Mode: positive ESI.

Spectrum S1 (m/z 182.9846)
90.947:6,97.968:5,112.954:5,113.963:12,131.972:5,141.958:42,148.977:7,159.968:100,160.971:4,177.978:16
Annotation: Likely inorganic or metal-containing ion. Retention time: 14.9 min.

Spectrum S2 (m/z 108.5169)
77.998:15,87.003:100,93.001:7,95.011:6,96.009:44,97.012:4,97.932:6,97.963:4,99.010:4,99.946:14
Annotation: Likely inorganic or metal-containing ion. A better scan would help confirm this. Retention time: 15.0 min.

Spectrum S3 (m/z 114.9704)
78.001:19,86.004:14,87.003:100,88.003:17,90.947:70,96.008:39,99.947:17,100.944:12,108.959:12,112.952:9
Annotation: Formula: undetermined. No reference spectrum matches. Retention time: 15.0 min.

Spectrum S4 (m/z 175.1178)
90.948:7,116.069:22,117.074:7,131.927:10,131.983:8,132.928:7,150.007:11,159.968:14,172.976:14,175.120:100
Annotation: Ion formula probably C6H15N4O2+. A better scan would help confirm this. Retention time: 15.0 min.

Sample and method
Organism or sample type: Citrus sinensis
Acquired on: maXis 4G
Run details: material: leaf; extract: ethanol (100%)
Study: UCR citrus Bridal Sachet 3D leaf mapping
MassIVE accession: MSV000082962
